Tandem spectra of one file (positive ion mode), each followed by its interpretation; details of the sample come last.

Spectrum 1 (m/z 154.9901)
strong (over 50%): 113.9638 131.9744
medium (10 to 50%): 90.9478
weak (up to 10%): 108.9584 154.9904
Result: Reads as inorganic or metal-containing ion. (p = 0.80). Elutes at 598 s.

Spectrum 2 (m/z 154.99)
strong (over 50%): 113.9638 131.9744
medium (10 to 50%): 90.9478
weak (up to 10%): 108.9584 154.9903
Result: Reads as inorganic or metal-containing ion. (p = 0.80). Elutes at 638 s.

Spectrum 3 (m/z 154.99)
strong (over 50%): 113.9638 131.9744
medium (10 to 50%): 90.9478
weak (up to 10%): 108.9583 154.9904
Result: Reads as inorganic or metal-containing ion. (p = 0.80). Elutes at 627 s.

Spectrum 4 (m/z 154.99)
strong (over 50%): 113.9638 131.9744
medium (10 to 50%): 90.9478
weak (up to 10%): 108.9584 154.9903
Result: Reads as inorganic or metal-containing ion. (p = 0.80). Elutes at 603 s.

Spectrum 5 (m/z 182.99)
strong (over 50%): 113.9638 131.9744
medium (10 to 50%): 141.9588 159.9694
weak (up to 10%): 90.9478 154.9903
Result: Reads as inorganic or metal-containing ion. (p = 0.80). Elutes at 599 s.

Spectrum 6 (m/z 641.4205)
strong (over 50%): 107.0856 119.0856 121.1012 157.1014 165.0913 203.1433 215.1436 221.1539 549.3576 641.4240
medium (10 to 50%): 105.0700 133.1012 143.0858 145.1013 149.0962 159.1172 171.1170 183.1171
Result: By mass alone: 171.1170 C13H15+, 165.0913 C10H13O2+, 159.1172 C12H15+, 149.0962 C10H13O+, 143.0858 C11H11+, 133.1012 C10H13+, 121.1012 C9H13+, 119.0856 C9H11+, 107.0856 C8H11+, 105.0700 C8H9+. No confident formula. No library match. Elutes at 619 s.

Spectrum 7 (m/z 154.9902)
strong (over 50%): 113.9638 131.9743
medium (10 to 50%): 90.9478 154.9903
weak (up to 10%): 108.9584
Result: Reads as inorganic or metal-containing ion. (p = 0.80). Elutes at 632 s.

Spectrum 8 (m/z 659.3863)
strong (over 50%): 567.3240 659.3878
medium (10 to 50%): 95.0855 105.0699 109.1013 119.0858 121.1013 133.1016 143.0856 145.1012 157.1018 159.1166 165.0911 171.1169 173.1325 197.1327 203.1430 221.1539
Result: By mass alone: 173.1325 C13H17+, 171.1169 C13H15+, 159.1166 C12H15+, 143.0856 C11H11+, 133.1016 C10H13+, 121.1013 C9H13+, 119.0858 C9H11+, 109.1013 C8H13+, 105.0699 C8H9+, 95.0855 C7H11+. No confident formula. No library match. Elutes at 626 s.

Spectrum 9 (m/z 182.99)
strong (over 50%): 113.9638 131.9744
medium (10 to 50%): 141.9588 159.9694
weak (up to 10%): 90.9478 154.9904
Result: Reads as inorganic or metal-containing ion. (p = 0.80). Elutes at 641 s.

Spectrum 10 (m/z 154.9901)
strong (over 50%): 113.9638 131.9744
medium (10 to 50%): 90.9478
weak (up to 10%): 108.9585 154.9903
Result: Reads as inorganic or metal-containing ion. (p = 0.80). Elutes at 609 s.

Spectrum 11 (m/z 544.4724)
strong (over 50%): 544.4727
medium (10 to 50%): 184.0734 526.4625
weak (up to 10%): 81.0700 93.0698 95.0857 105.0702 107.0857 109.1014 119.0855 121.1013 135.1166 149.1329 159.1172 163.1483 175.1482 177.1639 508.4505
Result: By mass alone: 163.1483 C12H19+, 159.1172 C12H15+, 149.1329 C11H17+, 135.1166 C10H15+, 121.1013 C9H13+, 119.0855 C9H11+, 109.1014 C8H13+, 107.0857 C8H11+, 105.0702 C8H9+, 95.0857 C7H11+, 93.0698 C7H9+, 81.0700 C6H9+. No confident formula. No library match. Elutes at 599 s.

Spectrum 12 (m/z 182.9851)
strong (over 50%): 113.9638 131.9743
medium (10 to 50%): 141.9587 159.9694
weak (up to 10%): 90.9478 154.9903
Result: Reads as inorganic or metal-containing ion. (p = 0.80). Elutes at 635 s.

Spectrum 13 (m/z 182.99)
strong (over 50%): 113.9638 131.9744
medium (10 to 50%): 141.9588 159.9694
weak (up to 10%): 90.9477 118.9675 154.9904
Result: Reads as inorganic or metal-containing ion. (p = 0.80). Elutes at 630 s.

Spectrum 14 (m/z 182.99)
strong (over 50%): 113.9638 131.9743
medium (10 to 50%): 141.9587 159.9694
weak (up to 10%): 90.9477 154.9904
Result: Reads as inorganic or metal-containing ion. (p = 0.80). Elutes at 624 s.

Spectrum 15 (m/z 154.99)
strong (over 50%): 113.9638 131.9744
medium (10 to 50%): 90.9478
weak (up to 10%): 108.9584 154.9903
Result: Reads as inorganic or metal-containing ion. (p = 0.80). Elutes at 615 s.

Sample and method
Source given for the study: environmental samples
MS platform: Q Exactive
Method: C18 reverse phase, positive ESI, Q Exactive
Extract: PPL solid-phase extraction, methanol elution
Material: seawater dissolved organic matter
Dataset: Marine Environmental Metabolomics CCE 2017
